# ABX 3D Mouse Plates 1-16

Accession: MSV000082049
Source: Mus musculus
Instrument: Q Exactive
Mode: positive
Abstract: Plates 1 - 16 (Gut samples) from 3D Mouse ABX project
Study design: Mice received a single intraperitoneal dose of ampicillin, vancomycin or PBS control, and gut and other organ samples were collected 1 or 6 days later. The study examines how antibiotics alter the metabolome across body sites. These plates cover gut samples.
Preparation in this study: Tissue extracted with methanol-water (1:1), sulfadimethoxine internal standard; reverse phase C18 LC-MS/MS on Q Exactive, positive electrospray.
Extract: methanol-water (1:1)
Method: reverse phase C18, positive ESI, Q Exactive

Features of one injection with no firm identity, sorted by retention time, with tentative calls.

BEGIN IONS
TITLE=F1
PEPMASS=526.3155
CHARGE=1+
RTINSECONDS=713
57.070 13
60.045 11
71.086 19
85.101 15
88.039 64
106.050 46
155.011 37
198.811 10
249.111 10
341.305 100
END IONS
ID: Tentatively the lipid LPS 18:0 (C24H48NO9P, [M+H]+). Estimated probability 0.88.
Annotated peaks: 57.070 C4H9+ | 60.045 C2H6NO+ | 71.086 C5H11+ | 85.101 C6H13+ | 88.039 C3H6NO2+ | 106.050 C3H8NO3+ | 155.011 C3H8O5P+ | 341.305 C21H41O3+

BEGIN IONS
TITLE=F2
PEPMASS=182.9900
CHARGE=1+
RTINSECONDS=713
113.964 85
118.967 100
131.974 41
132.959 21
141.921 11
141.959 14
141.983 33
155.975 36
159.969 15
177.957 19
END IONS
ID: Reads as inorganic or metal-containing ion. Estimated probability 0.80.

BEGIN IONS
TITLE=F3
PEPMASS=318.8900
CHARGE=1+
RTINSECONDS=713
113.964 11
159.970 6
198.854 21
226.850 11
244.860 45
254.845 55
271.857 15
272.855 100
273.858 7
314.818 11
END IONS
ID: Reads as inorganic or metal-containing ion. Estimated probability 0.80.

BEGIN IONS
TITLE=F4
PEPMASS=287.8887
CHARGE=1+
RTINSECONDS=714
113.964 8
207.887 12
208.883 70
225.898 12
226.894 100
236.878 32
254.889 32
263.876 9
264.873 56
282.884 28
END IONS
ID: Reads as inorganic or metal-containing ion. Estimated probability 0.80.

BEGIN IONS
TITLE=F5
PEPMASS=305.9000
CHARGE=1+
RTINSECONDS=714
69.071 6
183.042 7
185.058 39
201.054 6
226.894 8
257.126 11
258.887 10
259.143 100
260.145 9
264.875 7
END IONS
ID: Reads as inorganic or metal-containing ion. This scan alone may not settle the call. Estimated probability 0.78.

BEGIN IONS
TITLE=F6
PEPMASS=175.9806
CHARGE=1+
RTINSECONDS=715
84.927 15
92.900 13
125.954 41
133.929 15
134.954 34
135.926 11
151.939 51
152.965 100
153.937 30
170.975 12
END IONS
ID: Reads as inorganic or metal-containing ion. Estimated probability 0.80.

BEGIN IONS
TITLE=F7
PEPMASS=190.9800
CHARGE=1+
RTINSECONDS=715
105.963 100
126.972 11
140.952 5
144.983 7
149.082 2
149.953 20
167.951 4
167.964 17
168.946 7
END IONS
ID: Reads as inorganic or metal-containing ion. Estimated probability 0.80.

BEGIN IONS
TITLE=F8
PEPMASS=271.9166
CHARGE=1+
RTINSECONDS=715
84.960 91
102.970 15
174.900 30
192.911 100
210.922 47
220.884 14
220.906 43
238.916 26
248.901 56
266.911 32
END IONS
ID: Reads as inorganic or metal-containing ion. Estimated probability 0.80.

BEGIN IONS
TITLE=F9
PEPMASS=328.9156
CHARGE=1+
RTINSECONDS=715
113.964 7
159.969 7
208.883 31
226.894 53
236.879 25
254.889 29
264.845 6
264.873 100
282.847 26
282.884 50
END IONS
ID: Reads as inorganic or metal-containing ion. Estimated probability 0.80.

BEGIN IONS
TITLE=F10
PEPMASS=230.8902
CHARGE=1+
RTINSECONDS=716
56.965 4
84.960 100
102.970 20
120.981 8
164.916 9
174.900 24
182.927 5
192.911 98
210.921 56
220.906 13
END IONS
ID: Reads as inorganic or metal-containing ion. Estimated probability 0.80.

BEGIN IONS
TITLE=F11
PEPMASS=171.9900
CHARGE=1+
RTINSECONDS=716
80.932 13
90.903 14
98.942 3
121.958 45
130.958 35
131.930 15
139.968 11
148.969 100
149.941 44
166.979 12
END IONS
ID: Reads as inorganic or metal-containing ion. Estimated probability 0.80.

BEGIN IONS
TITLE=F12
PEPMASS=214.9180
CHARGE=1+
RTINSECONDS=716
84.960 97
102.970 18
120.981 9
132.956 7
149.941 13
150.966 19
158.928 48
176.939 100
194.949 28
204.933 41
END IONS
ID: Reads as inorganic or metal-containing ion. Estimated probability 0.80.

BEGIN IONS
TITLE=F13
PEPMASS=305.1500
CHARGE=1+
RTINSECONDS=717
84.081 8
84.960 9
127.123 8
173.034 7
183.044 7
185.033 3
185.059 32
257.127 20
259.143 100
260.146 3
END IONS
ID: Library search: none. Formula: undetermined. By mass alone: 127.123 C7H15N2+, 84.081 C5H10N+.

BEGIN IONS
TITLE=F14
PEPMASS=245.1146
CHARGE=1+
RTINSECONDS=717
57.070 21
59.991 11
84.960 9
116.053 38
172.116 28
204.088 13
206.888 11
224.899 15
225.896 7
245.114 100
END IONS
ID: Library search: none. Formula: undetermined. By mass alone: 57.070 C4H9+.

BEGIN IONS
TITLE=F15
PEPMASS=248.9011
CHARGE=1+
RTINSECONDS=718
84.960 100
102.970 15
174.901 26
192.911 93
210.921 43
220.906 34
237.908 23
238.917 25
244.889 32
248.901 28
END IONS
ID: Reads as inorganic or metal-containing ion. Estimated probability 0.80.

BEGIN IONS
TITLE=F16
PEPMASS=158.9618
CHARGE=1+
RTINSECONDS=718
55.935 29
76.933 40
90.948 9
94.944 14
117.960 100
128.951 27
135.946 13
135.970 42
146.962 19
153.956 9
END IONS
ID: Reads as inorganic or metal-containing ion. Estimated probability 0.80.

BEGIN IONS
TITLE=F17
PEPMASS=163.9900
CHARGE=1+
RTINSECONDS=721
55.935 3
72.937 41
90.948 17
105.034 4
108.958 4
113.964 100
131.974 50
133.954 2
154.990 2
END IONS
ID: Reads as inorganic or metal-containing ion. Estimated probability 0.80.

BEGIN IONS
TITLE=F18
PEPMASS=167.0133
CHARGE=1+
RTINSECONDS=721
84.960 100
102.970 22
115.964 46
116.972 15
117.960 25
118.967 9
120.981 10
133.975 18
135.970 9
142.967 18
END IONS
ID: Reads as inorganic or metal-containing ion. Estimated probability 0.80.

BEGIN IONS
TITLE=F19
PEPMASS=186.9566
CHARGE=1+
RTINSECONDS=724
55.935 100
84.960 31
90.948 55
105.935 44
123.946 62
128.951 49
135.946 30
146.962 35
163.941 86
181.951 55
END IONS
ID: Reads as inorganic or metal-containing ion. Estimated probability 0.80.

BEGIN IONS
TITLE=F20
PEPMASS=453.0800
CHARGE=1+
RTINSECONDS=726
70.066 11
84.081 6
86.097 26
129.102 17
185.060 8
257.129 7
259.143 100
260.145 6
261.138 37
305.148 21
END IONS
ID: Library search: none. Formula: undetermined. By mass alone: 86.097 C5H12N+, 84.081 C5H10N+, 70.066 C4H8N+. Possible markers: 86.097 (leucine or isoleucine immonium).

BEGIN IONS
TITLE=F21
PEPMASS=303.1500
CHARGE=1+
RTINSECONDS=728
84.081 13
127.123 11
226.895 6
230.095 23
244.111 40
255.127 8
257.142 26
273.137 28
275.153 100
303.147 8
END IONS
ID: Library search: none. Formula: undetermined. By mass alone: 127.123 C7H15N2+, 84.081 C5H10N+.

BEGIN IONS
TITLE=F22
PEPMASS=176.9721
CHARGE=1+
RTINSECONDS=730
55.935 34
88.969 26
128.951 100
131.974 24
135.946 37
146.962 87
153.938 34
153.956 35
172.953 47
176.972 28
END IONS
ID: Reads as inorganic or metal-containing ion. Estimated probability 0.80.

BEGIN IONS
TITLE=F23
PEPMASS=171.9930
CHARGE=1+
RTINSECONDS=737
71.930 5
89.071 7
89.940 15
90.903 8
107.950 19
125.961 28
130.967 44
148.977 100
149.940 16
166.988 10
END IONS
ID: Reads as inorganic or metal-containing ion. Estimated probability 0.80.

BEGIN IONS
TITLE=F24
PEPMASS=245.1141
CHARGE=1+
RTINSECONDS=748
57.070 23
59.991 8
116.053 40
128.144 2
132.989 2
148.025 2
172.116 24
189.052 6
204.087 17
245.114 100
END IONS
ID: Tentative composition C11H21N2S2+. Estimated probability 0.84.
Annotated peaks: 57.070 C4H9+ | 59.991 CH2NS+ | 116.053 C5H10NS+ | 128.144 C8H18N+ | 132.989 C3H5N2S2+ | 148.025 C5H10NS2+ loss of C6H11N | 172.116 C9H18NS+ loss of C2H3NS | 189.052 C7H13N2S2+ loss of C4H8 | 204.087 C9H18NS2+ loss of C2H3N | 245.114 precursor

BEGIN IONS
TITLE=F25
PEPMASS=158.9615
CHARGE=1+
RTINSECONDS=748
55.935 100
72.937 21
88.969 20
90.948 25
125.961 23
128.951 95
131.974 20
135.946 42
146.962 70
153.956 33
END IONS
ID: Reads as inorganic or metal-containing ion. Estimated probability 0.80.

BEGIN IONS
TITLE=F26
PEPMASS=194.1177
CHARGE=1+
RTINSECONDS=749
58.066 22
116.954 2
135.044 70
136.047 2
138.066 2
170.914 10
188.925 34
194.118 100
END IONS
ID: Tentatively (4-carboxyphenyl)methyl-trimethylazanium, C[N+](C)(C)Cc1ccc(C(=O)O)cc1 or a related isomer (C11H16NO2, [M]+). Likely class: Benzene and substituted derivatives. Estimated probability 0.52.
Ranked candidates for C11H16NO2 [M]+: (4-carboxyphenyl)methyl-trimethylazanium, C[N+](C)(C)Cc1ccc(C(=O)O)cc1 (39%) | (3-carboxyphenyl)methyl-trimethylazanium, C[N+](C)(C)Cc1cccc(C(=O)O)c1 (3%) | other (58%)
Annotated peaks: 58.066 C3H8N+ | 135.044 C8H7O2+ loss of C3H9N | 194.118 precursor
